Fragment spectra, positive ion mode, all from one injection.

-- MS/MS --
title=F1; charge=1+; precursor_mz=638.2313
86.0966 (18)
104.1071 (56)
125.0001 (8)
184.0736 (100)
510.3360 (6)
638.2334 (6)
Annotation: By mass alone: 104.1071 C5H14NO+, 86.0966 C5H12N+. Possible markers: 104.1071 (choline). It comes off at 538 s.

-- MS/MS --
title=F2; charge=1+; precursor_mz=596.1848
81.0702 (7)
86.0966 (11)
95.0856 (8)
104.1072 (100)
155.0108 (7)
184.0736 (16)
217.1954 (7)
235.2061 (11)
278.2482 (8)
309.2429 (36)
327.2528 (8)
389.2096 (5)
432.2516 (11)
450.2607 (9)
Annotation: By mass alone: 104.1072 C5H14NO+, 95.0856 C7H11+, 86.0966 C5H12N+, 81.0702 C6H9+. Possible markers: 104.1072 (choline). It comes off at 539 s.

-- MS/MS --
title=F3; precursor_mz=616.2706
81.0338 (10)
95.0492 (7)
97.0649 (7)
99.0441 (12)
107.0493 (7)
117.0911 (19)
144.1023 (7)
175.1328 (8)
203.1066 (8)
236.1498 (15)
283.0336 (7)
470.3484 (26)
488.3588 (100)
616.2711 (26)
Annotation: By mass alone: 144.1023 C7H14NO2+, 117.0911 C6H13O2+, 107.0493 C7H7O+, 99.0441 C5H7O2+, 97.0649 C6H9O+, 95.0492 C6H7O+, 81.0338 C5H5O+. It comes off at 539 s.

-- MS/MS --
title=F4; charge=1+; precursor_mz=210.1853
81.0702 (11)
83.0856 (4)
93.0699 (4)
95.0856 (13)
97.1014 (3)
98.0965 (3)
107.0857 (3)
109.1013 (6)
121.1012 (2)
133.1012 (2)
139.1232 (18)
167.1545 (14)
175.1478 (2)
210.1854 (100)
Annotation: Composition C13H24NO+; not identified further. It comes off at 540 s.
Peak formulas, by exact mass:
  m/z 81.0702 C6H9+
  m/z 83.0856 C6H11+
  m/z 93.0699 C7H9+
  m/z 95.0856 C7H11+
  m/z 97.1014 C7H13+
  m/z 98.0965 C6H12N+
  m/z 107.0857 C8H11+
  m/z 109.1013 C8H13+
  m/z 121.1012 C9H13+ (C4H11NO lost)
  m/z 133.1012 C10H13+ (C3H11NO lost)
  m/z 175.1478 C13H19+ (H2O + NH3 lost)
  m/z 210.1854 C13H24NO+ precursor

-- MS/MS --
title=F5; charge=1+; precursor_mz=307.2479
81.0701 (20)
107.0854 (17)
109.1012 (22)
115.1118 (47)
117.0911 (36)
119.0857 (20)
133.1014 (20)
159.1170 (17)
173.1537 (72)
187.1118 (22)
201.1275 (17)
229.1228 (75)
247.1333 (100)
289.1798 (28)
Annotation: Likely formula C16H34O5 ([M+H]+, ion C16H35O5+). It comes off at 540 s.

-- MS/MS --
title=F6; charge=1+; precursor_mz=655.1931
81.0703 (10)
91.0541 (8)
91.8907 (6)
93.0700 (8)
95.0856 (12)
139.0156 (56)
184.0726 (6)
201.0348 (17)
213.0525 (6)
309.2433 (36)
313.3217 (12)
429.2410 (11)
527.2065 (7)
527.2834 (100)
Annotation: By mass alone: 95.0856 C7H11+, 93.0700 C7H9+, 91.0541 C7H7+, 81.0703 C6H9+. It comes off at 542 s.

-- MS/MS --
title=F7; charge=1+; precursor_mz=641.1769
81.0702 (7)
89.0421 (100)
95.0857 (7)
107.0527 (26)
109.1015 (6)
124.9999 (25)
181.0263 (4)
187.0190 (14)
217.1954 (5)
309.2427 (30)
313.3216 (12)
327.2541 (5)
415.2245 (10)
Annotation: By mass alone: 109.1015 C8H13+, 95.0857 C7H11+, 81.0702 C6H9+. It comes off at 542 s.

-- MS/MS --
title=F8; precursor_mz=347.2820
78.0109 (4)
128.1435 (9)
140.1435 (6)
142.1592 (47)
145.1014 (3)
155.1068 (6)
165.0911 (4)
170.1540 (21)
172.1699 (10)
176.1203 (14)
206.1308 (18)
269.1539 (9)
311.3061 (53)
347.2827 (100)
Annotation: Precursor loses HCl to 311.3061. By mass alone: 172.1699 C10H22NO+, 170.1540 C10H20NO+, 145.1014 C11H13+, 142.1592 C9H20N+, 140.1435 C9H18N+, 128.1435 C8H18N+. It comes off at 544 s.

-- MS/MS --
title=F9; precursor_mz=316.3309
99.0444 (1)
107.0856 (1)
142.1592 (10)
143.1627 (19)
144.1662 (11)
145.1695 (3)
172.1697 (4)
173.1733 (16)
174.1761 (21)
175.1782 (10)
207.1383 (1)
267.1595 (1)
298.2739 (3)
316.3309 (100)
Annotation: By mass alone: 172.1697 C10H22NO+, 142.1592 C9H20N+, 107.0856 C8H11+, 99.0444 C5H7O2+. It comes off at 545 s.

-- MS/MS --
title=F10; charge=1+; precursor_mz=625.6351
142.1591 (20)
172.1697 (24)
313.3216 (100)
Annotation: Best ion formula, uncertain: C38H81N4O2+. It comes off at 545 s.
Peak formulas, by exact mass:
  m/z 142.1591 C9H20N+
  m/z 172.1697 C10H22NO+
  m/z 313.3216 C19H41N2O+

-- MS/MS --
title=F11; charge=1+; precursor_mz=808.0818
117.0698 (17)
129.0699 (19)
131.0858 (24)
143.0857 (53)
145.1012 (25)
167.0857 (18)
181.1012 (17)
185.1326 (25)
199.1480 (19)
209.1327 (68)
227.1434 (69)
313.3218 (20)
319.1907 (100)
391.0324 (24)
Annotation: By mass alone: 145.1012 C11H13+, 143.0857 C11H11+, 131.0858 C10H11+, 129.0699 C10H9+, 117.0698 C9H9+. It comes off at 546 s.

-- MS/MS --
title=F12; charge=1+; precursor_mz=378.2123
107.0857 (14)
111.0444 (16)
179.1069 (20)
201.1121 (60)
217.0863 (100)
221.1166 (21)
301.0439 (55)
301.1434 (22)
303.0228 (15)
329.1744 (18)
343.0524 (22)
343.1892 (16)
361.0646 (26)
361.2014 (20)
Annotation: Likely formula C17H28O8 ([M+NH4]+, ion C17H32NO8+). Much of the strong signal is not assigned to this ion. It comes off at 548 s.

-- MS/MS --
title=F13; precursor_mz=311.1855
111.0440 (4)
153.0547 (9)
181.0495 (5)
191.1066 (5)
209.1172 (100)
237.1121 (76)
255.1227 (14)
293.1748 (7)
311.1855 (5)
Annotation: Best ion formula, uncertain: C17H27O5+. It comes off at 548 s.
Peak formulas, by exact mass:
  m/z 111.0440 C6H7O2+
  m/z 153.0547 C8H9O3+
  m/z 181.0495 C9H9O4+
  m/z 191.1066 C12H15O2+
  m/z 209.1172 C12H17O3+
  m/z 237.1121 C13H17O4+ (C4H10O lost)
  m/z 255.1227 C13H19O5+ (C4H8 lost)
  m/z 293.1748 C17H25O4+ (H2O lost)
  m/z 311.1855 C17H27O5+ precursor

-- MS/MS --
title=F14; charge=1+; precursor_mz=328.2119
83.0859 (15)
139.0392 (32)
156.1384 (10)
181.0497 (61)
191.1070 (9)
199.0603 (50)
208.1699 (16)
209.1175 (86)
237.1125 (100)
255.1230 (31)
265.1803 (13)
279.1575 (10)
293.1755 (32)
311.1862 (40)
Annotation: Likely formula C17H26O5 ([M+NH4]+, ion C17H30NO5+). It comes off at 549 s.
Peak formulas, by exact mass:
  m/z 83.0859 C6H11+
  m/z 139.0392 C7H7O3+
  m/z 156.1384 C9H18NO+
  m/z 199.0603 C9H11O5+
  m/z 208.1699 C13H22NO+
  m/z 209.1175 C12H17O3+
  m/z 255.1230 C13H19O5+ (C4H11N lost)
  m/z 265.1803 C16H25O3+ (CH5NO2 lost)
  m/z 293.1755 C17H25O4+ (H2O + NH3 lost)
  m/z 311.1862 C17H27O5+ (NH3 lost)

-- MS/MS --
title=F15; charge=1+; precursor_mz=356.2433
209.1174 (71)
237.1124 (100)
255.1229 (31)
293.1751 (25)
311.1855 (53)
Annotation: Likely formula C19H30O5 ([M+NH4]+, ion C19H34NO5+). It comes off at 549 s.
Peak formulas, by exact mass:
  m/z 209.1174 C12H17O3+
  m/z 255.1229 C13H19O5+
  m/z 293.1751 C17H25O4+ (C2H9NO lost)
  m/z 311.1855 C17H27O5+ (C2H7N lost)

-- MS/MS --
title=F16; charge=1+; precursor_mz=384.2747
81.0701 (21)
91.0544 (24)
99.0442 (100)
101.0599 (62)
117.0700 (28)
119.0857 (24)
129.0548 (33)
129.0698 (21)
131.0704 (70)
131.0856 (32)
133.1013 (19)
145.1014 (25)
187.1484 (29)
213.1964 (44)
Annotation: Likely the lipid FA 20:4;O3 methyl ester (C21H34O5, [M+NH4]+). It comes off at 550 s.
Peak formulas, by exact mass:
  m/z 81.0701 C6H9+
  m/z 91.0544 C7H7+
  m/z 99.0442 C5H7O2+
  m/z 101.0599 C5H9O2+
  m/z 117.0700 C9H9+
  m/z 119.0857 C9H11+
  m/z 129.0548 C6H9O3+
  m/z 129.0698 C10H9+
  m/z 131.0704 C6H11O3+
  m/z 131.0856 C10H11+
  m/z 133.1013 C10H13+
  m/z 145.1014 C11H13+
  m/z 187.1484 C14H19+

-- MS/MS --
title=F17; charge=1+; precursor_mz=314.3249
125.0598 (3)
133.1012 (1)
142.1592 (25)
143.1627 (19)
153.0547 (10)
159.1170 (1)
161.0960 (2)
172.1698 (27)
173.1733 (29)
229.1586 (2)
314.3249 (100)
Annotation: No annotation. It comes off at 550 s.

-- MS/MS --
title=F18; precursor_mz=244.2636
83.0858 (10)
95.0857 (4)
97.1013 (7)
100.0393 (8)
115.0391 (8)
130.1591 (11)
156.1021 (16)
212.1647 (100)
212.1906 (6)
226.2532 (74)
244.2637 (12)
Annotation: Composition C15H34NO+; not identified further. It comes off at 552 s.

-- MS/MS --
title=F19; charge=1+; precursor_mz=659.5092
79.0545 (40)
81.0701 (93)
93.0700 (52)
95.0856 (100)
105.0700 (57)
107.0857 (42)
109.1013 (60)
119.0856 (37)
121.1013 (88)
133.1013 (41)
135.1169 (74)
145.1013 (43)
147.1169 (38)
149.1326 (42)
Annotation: Best ion formula, uncertain: C37H71O9+. This ion alone may not settle the call. It comes off at 552 s.
Peak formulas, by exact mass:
  m/z 79.0545 C6H7+
  m/z 81.0701 C6H9+
  m/z 93.0700 C7H9+
  m/z 95.0856 C7H11+
  m/z 105.0700 C8H9+
  m/z 107.0857 C8H11+
  m/z 109.1013 C8H13+
  m/z 119.0856 C9H11+
  m/z 121.1013 C9H13+
  m/z 133.1013 C10H13+
  m/z 135.1169 C10H15+
  m/z 145.1013 C11H13+
  m/z 147.1169 C11H15+
  m/z 149.1326 C11H17+

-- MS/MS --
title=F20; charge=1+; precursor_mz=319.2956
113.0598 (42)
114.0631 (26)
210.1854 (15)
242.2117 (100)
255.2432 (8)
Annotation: Best ion formula, uncertain: C17H39N2O3+. This ion alone may not settle the call. It comes off at 553 s.
Peak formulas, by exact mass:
  m/z 113.0598 C6H9O2+
  m/z 242.2117 C14H28NO2+ (C3H11NO lost)
  m/z 255.2432 C15H31N2O+ (C2H8O2 lost)

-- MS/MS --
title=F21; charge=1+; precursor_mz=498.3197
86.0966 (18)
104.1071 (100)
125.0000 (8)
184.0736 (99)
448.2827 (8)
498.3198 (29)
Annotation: Tentatively the lipid LPC 15:0;O (C23H48NO8P, [M+H]+). It comes off at 556 s.
Peak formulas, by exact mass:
  m/z 86.0966 C5H12N+
  m/z 104.1071 C5H14NO+
  m/z 125.0000 C2H6O4P+
  m/z 184.0736 C5H15NO4P+
  m/z 448.2827 C22H43NO6P+ (CH6O2 lost)
  m/z 498.3198 C23H49NO8P+ precursor

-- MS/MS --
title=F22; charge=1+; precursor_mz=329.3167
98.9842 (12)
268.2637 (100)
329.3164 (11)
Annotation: [M+H]+ of C19H40N2O2; a weak lead is N,N-dimethyl-3-(tetradecanoylamino)propan-1-amine oxide, CCCCCCCCCCCCCC(=O)NCCC[N+](C)(C)[O-] or something close to it. Class: Fatty Acyls. It comes off at 558 s.
Peak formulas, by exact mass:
  m/z 268.2637 C17H34NO+ (C2H7NO lost)
  m/z 329.3164 C19H41N2O2+ precursor
Candidates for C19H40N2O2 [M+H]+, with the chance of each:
  N,N-dimethyl-3-(tetradecanoylamino)propan-1-amine oxide, CCCCCCCCCCCCCC(=O)NCCC[N+](C)(C)[O-] (0.57)
  none of these (0.43)

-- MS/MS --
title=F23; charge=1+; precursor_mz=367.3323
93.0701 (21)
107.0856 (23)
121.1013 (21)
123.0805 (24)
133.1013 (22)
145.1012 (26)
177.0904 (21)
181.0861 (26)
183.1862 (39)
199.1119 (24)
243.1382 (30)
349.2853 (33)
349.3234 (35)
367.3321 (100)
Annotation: [M+H]+ of C22H42N2O2, probably 1,13-diazacyclotetracosane-2,14-dione, O=C1CCCCCCCCCCNC(=O)CCCCCCCCCCN1. A better scan would help confirm this. It comes off at 560 s.
Peak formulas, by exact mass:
  m/z 93.0701 C7H9+
  m/z 107.0856 C8H11+
  m/z 121.1013 C9H13+
  m/z 123.0805 C8H11O+
  m/z 133.1013 C10H13+
  m/z 145.1012 C11H13+
  m/z 177.0904 C11H13O2+
  m/z 183.1862 C11H23N2+
  m/z 367.3321 C22H43N2O2+ precursor
Candidates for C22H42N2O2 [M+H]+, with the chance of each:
  1,13-diazacyclotetracosane-2,14-dione, O=C1CCCCCCCCCCNC(=O)CCCCCCCCCCN1 (0.72)
  none of these (0.28)

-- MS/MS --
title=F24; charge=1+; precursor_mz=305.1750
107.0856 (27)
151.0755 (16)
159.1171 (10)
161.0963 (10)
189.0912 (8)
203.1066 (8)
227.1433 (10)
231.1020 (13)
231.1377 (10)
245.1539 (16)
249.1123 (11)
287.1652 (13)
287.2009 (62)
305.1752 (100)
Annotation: Composition C18H25O4+; not identified further. It comes off at 561 s.
Peak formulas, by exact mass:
  m/z 107.0856 C8H11+
  m/z 151.0755 C9H11O2+
  m/z 159.1171 C12H15+
  m/z 161.0963 C11H13O+
  m/z 189.0912 C12H13O2+
  m/z 203.1066 C13H15O2+
  m/z 227.1433 C16H19O+ (C2H6O3 lost)
  m/z 231.1020 C14H15O3+ (C4H10O lost)
  m/z 231.1377 C15H19O2+ (C3H6O2 lost)
  m/z 245.1539 C16H21O2+ (C2H4O2 lost)
  m/z 249.1123 C14H17O4+ (C4H8 lost)
  m/z 287.1652 C18H23O3+ (H2O lost)
  m/z 305.1752 C18H25O4+ precursor

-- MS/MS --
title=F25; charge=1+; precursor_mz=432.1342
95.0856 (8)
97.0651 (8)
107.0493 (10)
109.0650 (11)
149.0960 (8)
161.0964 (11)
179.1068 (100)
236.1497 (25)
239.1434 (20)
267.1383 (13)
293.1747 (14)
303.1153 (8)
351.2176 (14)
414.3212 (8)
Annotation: Best ion formula, uncertain: C20H28Cl2NO5+. A better scan would help confirm this. It comes off at 564 s.
Peak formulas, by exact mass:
  m/z 95.0856 C7H11+
  m/z 97.0651 C6H9O+
  m/z 107.0493 C7H7O+
  m/z 109.0650 C7H9O+
  m/z 149.0960 C10H13O+
  m/z 161.0964 C11H13O+
  m/z 179.1068 C11H15O2+
  m/z 236.1497 C10H22NO5+
  m/z 239.1434 C17H19O+
  m/z 267.1383 C18H19O2+
  m/z 293.1747 C17H25O4+
  m/z 303.1153 C18H20ClO2+

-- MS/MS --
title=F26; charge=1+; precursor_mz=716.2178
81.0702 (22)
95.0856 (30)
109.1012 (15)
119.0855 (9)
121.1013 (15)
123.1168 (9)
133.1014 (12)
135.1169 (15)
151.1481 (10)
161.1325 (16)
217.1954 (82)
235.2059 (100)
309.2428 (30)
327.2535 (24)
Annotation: Formula candidates: C34H38NO16+, score 0.54. If right, neutral C34H34O16, [M+NH4]+. Under C34H38NO16+: peaks explained: 235.2059 C16H27O+, 217.1954 C16H25+, 161.1325 C12H17+, 151.1481 C11H19+, 135.1169 C10H15+, 133.1014 C10H13+, 123.1168 C9H15+, 121.1013 C9H13+, 119.0855 C9H11+, 109.1012 C8H13+, 95.0856 C7H11+, 81.0702 C6H9+. It comes off at 565 s.

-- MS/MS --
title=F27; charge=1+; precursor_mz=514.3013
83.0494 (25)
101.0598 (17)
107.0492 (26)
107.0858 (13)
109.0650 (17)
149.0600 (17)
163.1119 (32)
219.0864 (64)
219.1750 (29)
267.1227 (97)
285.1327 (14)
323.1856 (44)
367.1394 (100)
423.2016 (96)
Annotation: Likely formula C26H40O9 ([M+NH4]+, ion C26H44NO9+). A better scan would help confirm this. It comes off at 566 s.
Peak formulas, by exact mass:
  m/z 83.0494 C5H7O+
  m/z 101.0598 C5H9O2+
  m/z 107.0492 C7H7O+
  m/z 107.0858 C8H11+
  m/z 109.0650 C7H9O+
  m/z 149.0600 C9H9O2+
  m/z 163.1119 C11H15O+
  m/z 219.0864 C9H15O6+
  m/z 219.1750 C15H23O+
  m/z 267.1227 C14H19O5+
  m/z 285.1327 C14H21O6+
  m/z 323.1856 C18H27O5+
Candidates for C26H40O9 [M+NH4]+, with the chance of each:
  CC(C)(C)c1cc(CCC(=O)OCC(CO)(CO)COC(=O)CCC(=O)O)cc(C(C)(C)C)c1O (in silico) (0.14)
  none of these (0.86)

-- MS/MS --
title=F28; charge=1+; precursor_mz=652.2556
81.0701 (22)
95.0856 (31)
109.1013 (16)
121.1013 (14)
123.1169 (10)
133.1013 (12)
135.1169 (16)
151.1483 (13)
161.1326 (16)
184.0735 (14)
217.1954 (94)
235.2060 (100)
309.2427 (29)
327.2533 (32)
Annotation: By mass alone: 161.1326 C12H17+, 151.1483 C11H19+, 135.1169 C10H15+, 133.1013 C10H13+, 123.1169 C9H15+, 121.1013 C9H13+, 109.1013 C8H13+, 95.0856 C7H11+, 81.0701 C6H9+. Formula candidates: C26H42N3O16+, score 0.21. It comes off at 566 s.

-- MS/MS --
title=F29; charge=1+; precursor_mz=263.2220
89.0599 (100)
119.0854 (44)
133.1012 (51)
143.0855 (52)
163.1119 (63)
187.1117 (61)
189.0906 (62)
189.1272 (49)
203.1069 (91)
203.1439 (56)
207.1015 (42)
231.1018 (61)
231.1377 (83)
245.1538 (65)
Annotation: Composition C14H31O4+; not identified further. A better scan would help confirm this. Much of the strong signal is not assigned to this ion. It comes off at 567 s.

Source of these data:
Source given for the study: Ocean Environmental Samples
Instrument: Q Exactive
Method: Q Exactive LC-MS
Data set: 220420 PlumesBlooms EnvMetabOrbi
MassIVE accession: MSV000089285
